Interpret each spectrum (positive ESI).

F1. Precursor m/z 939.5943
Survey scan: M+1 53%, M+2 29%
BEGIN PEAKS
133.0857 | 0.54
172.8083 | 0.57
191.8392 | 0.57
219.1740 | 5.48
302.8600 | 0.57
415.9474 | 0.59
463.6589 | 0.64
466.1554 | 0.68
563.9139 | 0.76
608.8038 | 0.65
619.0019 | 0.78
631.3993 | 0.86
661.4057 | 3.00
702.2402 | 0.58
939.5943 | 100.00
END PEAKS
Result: [M+Na]+ of C56H84O10; best candidate, uncertain: CC(C)(C)c1cc(CCC(=O)OCC(CO)(COC(=O)CCc2cc(C(C)(C)C)c(O)c(C(C)(C)C)c2)COC(=O)CCc2cc(C(C)(C)C)c(O)c(C(C)(C)C)c2)cc(C(C)(C)C)c1O. A better scan would help confirm this. Estimated probability 0.67. RT 226 s. Energy setting: 35.
Structure candidates for C56H84O10 [M+Na]+, most likely first: CC(C)(C)c1cc(CCC(=O)OCC(CO)(COC(=O)CCc2cc(C(C)(C)C)c(O)c(C(C)(C)C)c2)COC(=O)CCc2cc(C(C)(C)C)c(O)c(C(C)(C)C)c2)cc(C(C)(C)C)c1O (67%) | none of these (33%)
Peaks: m/z 219.1740 C15H23O+ | m/z 631.3993 C40H55O6+ | m/z 939.5943 C56H84NaO10+ precursor

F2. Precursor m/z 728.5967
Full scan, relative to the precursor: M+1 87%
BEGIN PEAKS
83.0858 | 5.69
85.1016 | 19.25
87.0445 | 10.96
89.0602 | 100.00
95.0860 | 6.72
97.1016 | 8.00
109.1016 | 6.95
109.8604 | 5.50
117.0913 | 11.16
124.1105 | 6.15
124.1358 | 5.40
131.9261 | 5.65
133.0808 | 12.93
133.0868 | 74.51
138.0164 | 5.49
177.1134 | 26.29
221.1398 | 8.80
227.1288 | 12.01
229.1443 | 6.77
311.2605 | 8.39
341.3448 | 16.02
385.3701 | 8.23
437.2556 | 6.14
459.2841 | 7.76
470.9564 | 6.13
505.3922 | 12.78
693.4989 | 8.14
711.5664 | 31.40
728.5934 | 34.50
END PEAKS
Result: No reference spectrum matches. Formula: undetermined. Low-mass fragments fit 117.0913 C6H13O2+, 109.1016 C8H13+, 97.1016 C7H13+, 95.0860 C7H11+, 89.0602 C4H9O2+, 87.0445 C4H7O2+, 85.1016 C6H13+, 83.0858 C6H11+. RT 226 s. Energy setting: 35.

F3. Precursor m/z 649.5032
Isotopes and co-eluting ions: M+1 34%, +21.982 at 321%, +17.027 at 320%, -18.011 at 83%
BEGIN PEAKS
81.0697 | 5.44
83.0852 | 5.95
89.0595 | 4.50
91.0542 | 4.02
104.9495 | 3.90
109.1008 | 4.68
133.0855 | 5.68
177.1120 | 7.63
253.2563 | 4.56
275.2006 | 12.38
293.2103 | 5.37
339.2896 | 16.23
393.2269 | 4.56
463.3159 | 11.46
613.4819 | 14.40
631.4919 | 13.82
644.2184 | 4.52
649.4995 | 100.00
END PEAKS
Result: Ion formula probably C39H69O7+. Estimated probability 0.71. RT 226 s. Energy setting: 35.
Structure candidates for C39H68O7 [M+H]+, most likely first: Uvaricin, CCCCCCCCCCC(OC(C)=O)C1CCC(C2CCC(C(O)CCCCCCCCCCCCC3=CC(C)OC3=O)O2)O1 (22%) | CCCCCCCCCCCCC=CCCC(O)C1CCC(C2CCC(CCCCCCC(O)CC3=CC(C)OC3=O)O2)OCO1 (6%) | CCCCCCCCCCC(O)C1CCC(C2CCC(C(CCCCCCCCCCCCC3=CC(C)OC3=O)OC(C)=O)O2)O1 (3%) | CCCCCCCCCCCCC=CCCC1OCOC1CCC(O)C1CCC(CCCCCCC(O)CC2=CC(C)OC2=O)O1 (3%) | none of these (66%)
Peaks: m/z 81.0697 C6H9+ | m/z 83.0852 C6H11+ | m/z 91.0542 C7H7+ | m/z 109.1008 C8H13+ | m/z 275.2006 C18H27O2+ | m/z 293.2103 C18H29O3+ | m/z 339.2896 C21H39O3+ | m/z 393.2269 C22H33O6+ | m/z 613.4819 C39H65O5+ (loss of 2 H2O) | m/z 631.4919 C39H67O6+ (loss of H2O) | m/z 649.4995 C39H69O7+ precursor

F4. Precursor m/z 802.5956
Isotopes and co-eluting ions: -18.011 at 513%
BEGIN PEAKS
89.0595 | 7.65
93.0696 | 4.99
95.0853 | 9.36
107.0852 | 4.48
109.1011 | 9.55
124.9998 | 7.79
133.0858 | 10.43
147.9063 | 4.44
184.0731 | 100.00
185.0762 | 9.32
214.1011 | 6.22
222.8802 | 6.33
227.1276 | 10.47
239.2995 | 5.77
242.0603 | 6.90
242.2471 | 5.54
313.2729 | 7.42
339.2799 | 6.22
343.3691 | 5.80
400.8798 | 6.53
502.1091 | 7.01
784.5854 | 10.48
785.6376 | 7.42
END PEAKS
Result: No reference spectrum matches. Formula: undetermined. Neutral losses: H2O to 784.5854. Low-mass fragments fit 109.1011 C8H13+, 95.0853 C7H11+, 89.0595 C4H9O2+. RT 226 s. Energy setting: 35.

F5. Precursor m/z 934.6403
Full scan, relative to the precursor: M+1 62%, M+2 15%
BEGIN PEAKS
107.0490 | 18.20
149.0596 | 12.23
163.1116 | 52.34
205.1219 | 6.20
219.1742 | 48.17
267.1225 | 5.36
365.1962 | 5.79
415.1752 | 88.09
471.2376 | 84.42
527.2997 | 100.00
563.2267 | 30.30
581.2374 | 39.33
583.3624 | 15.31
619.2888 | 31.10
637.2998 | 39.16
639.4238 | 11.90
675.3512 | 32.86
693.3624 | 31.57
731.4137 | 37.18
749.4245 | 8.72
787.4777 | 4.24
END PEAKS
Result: [M+NH4]+ of C56H84O10; best candidate, uncertain: CC(C)(C)c1cc(CCC(=O)OCC(CO)(COC(=O)CCc2cc(C(C)(C)C)c(O)c(C(C)(C)C)c2)COC(=O)CCc2cc(C(C)(C)C)c(O)c(C(C)(C)C)c2)cc(C(C)(C)C)c1O. Estimated probability 0.53. RT 226 s. Energy setting: 35.
Structure candidates for C56H84O10 [M+NH4]+, most likely first: CC(C)(C)c1cc(CCC(=O)OCC(CO)(COC(=O)CCc2cc(C(C)(C)C)c(O)c(C(C)(C)C)c2)COC(=O)CCc2cc(C(C)(C)C)c(O)c(C(C)(C)C)c2)cc(C(C)(C)C)c1O (53%) | none of these (47%)
Peaks: m/z 107.0490 C7H7O+ | m/z 149.0596 C9H9O2+ | m/z 163.1116 C11H15O+ | m/z 205.1219 C13H17O2+ | m/z 219.1742 C15H23O+ | m/z 267.1225 C14H19O5+ | m/z 365.1962 C20H29O6+ | m/z 415.1752 C23H27O7+ | m/z 471.2376 C27H35O7+ | m/z 527.2997 C31H43O7+ | m/z 581.2374 C32H37O10+ | m/z 583.3624 C35H51O7+ | m/z 637.2998 C36H45O10+ | m/z 639.4238 C39H59O7+ | m/z 693.3624 C40H53O10+ | m/z 749.4245 C44H61O10+

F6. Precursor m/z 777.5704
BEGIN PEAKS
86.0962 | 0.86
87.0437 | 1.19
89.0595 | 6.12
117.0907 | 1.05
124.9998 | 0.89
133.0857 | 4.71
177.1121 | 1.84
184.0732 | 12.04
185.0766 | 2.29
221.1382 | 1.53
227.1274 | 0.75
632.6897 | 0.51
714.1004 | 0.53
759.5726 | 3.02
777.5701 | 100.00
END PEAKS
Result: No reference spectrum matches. Formula: undetermined. Low-mass fragments fit 117.0907 C6H13O2+, 89.0595 C4H9O2+, 87.0437 C4H7O2+, 86.0962 C5H12N+. RT 227 s. Energy setting: 35.

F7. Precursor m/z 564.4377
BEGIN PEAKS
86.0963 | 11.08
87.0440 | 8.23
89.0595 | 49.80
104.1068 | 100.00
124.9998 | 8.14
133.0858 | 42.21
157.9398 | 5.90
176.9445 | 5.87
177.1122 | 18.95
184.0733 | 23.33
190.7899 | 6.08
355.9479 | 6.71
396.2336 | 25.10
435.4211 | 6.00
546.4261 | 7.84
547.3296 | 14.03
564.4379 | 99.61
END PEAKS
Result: Ion C30H63NO6P+, likely [M+H]+ of C30H62NO6P; structure open. Likely class: Glycerophospholipids. A better scan would help confirm this. Estimated probability 0.88. The spectrum may be mixed. RT 228 s. Energy setting: 35.
Peaks: m/z 86.0963 C5H12N+ | m/z 87.0440 C4H7O2+ | m/z 104.1068 C5H14NO+ | m/z 124.9998 C2H6O4P+ | m/z 184.0733 C5H15NO4P+ | m/z 546.4261 C30H61NO5P+ (loss of H2O) | m/z 564.4379 C30H63NO6P+ precursor

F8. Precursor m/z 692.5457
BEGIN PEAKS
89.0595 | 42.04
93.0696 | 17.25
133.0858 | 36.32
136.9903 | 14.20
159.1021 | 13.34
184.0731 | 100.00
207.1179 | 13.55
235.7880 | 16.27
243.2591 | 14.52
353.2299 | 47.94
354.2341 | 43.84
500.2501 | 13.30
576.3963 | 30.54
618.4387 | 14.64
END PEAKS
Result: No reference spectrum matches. Formula: undetermined. Low-mass fragments fit 93.0696 C7H9+, 89.0595 C4H9O2+. The spectrum may be mixed. RT 228 s. Energy setting: 35.

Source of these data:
Organism or sample type: Homo sapiens
Mass spectrometer: Obitrap ID-X Tribrid
Decomposition stage: Fresh
Material: tibial bone
Method: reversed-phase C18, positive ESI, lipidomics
Time: 2-10 days (fresh, pre-placement)
Clinical group: deceased body donor
Title: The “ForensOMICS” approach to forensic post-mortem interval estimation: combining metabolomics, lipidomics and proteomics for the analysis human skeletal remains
